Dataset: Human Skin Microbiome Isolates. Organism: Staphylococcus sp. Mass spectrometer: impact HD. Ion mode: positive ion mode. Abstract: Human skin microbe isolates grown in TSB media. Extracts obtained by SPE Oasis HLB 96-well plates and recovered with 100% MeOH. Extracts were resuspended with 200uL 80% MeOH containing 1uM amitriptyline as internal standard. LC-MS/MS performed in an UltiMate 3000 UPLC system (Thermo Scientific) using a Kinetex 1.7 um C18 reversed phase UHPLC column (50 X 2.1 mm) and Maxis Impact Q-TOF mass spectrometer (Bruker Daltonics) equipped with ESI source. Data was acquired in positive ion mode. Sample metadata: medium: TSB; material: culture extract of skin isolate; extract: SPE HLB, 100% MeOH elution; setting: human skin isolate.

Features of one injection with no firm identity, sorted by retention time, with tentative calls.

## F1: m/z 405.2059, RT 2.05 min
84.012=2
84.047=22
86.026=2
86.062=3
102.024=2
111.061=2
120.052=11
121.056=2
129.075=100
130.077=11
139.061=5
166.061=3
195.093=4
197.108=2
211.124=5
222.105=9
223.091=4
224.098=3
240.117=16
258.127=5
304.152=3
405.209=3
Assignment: Likely magnesium adduct ion: MgC14H34N2O8Na+. Confidence 0.58.

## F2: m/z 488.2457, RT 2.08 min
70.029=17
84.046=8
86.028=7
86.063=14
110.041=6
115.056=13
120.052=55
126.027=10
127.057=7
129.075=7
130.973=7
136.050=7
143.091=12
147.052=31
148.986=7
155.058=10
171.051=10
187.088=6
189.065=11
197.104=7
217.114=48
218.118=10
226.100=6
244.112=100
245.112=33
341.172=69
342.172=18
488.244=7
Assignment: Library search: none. No confident formula. Fragments with one fitting formula: 70.029 C3H4NO+.

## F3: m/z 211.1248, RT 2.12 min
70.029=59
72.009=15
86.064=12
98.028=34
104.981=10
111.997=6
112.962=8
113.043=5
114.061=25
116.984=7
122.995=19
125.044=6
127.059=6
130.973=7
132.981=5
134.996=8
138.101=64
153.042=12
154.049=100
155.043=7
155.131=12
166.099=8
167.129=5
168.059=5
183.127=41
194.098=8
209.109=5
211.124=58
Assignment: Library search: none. No confident formula.

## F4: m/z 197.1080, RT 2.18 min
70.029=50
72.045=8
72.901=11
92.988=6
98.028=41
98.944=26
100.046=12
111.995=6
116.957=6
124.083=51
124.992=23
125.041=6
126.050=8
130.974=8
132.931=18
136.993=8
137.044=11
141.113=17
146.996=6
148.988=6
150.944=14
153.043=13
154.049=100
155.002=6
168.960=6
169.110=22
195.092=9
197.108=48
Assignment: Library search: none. No confident formula.

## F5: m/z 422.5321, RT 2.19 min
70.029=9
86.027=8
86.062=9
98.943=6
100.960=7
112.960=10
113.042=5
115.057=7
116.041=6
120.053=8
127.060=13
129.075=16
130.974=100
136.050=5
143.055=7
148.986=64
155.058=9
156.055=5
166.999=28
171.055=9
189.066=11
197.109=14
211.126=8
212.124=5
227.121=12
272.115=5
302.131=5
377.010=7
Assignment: Reads as inorganic or metal-containing ion. A better scan would help confirm this. Confidence 0.78.

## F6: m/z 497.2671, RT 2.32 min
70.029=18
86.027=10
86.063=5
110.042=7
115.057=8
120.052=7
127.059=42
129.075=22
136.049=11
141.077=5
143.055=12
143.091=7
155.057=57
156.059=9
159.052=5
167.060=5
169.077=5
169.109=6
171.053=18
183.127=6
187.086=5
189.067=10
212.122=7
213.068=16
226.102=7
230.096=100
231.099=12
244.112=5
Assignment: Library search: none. No confident formula. Fragments with one fitting formula: 141.077 C5H9N4O+, 70.029 C3H4NO+.

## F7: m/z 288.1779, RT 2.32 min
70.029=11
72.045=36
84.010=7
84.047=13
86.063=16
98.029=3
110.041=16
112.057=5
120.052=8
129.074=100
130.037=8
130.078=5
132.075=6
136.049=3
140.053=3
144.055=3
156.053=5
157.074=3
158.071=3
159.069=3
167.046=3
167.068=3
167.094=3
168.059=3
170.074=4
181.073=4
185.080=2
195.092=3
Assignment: Likely magnesium adduct ion: MgC13H28O5+. Confidence 0.64.

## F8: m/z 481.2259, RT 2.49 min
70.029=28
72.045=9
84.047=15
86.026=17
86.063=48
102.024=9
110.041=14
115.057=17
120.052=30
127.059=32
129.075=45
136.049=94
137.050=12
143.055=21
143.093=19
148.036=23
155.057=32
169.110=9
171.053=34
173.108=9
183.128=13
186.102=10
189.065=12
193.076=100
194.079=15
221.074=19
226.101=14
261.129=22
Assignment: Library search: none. No confident formula. Fragments with one fitting formula: 143.093 C5H11N4O+, 72.045 C3H6NO+, 70.029 C3H4NO+.

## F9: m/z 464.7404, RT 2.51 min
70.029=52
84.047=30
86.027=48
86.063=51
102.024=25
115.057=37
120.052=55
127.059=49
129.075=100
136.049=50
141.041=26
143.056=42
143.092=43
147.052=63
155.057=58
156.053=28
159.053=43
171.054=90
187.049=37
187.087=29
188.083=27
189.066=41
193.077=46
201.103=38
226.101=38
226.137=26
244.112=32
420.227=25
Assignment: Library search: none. No confident formula. Fragments with one fitting formula: 143.092 C5H11N4O+, 70.029 C3H4NO+.

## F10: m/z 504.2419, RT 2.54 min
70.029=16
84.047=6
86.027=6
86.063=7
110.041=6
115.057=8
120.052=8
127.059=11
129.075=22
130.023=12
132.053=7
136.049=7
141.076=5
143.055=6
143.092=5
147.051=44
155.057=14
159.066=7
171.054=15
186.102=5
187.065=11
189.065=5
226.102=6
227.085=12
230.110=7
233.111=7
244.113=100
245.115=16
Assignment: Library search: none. No confident formula. Fragments with one fitting formula: 159.066 C8H7N4+, 70.029 C3H4NO+.

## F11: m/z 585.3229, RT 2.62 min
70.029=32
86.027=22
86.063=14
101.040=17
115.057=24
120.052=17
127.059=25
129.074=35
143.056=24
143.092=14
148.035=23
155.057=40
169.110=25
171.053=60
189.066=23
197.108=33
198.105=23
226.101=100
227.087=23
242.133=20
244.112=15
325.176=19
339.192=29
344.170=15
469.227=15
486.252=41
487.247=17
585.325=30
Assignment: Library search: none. No confident formula. Fragments with one fitting formula: 70.029 C3H4NO+.

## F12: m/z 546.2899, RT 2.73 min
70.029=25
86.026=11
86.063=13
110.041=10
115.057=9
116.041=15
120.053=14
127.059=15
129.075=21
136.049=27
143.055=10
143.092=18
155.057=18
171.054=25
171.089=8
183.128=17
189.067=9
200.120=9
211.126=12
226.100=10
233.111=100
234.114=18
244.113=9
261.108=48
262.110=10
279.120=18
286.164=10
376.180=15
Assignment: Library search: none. No confident formula. Fragments with one fitting formula: 143.092 C5H11N4O+, 70.029 C3H4NO+.

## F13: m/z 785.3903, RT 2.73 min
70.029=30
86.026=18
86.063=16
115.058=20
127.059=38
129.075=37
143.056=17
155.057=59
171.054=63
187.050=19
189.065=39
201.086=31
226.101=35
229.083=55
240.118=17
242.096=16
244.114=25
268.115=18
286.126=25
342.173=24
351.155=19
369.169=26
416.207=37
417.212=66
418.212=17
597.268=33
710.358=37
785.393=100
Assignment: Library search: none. No confident formula. Precursor loses C2H5NO2 to 710.358. Fragments with one fitting formula: 70.029 C3H4NO+.

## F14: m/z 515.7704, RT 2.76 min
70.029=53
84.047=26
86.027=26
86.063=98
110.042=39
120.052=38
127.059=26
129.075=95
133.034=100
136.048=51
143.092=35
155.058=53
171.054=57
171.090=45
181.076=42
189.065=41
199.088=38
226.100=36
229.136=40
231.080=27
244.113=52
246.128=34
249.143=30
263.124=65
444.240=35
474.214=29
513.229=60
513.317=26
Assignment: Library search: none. No confident formula. Fragments with one fitting formula: 143.092 C5H11N4O+, 70.029 C3H4NO+.

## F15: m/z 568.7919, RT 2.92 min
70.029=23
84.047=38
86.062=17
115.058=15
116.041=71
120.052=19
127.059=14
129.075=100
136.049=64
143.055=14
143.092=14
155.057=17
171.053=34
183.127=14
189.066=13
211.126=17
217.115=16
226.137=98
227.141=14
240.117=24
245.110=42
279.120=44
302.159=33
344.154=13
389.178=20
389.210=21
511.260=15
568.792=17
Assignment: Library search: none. No confident formula. Fragments with one fitting formula: 143.092 C5H11N4O+, 70.029 C3H4NO+.

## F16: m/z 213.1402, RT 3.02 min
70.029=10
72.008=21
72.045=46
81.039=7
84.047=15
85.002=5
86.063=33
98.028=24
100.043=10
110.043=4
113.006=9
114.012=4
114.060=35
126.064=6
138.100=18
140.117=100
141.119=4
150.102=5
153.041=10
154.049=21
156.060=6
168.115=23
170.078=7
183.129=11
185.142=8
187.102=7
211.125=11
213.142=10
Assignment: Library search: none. No confident formula. Precursor loses CH2O to 183.129.

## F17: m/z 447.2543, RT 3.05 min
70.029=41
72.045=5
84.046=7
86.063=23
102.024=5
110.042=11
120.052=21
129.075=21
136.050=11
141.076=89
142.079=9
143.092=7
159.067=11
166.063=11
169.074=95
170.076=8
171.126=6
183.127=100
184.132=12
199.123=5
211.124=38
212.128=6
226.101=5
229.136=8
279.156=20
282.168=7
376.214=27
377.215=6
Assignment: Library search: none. No confident formula. Fragments with one fitting formula: 72.045 C3H6NO+, 70.029 C3H4NO+.

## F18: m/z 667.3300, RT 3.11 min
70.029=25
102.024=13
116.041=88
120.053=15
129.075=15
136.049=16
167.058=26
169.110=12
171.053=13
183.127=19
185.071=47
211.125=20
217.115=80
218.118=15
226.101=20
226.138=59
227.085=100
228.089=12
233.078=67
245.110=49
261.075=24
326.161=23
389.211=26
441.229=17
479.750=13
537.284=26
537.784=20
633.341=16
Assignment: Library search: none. No confident formula. Precursor loses H2S to 633.341. Fragments with one fitting formula: 70.029 C3H4NO+.

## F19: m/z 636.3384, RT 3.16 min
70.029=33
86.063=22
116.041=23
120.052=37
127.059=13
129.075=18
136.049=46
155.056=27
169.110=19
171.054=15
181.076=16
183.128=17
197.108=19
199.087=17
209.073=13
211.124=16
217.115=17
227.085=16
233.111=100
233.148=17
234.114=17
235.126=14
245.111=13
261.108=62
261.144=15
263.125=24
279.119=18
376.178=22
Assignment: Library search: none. No confident formula. Fragments with one fitting formula: 70.029 C3H4NO+.
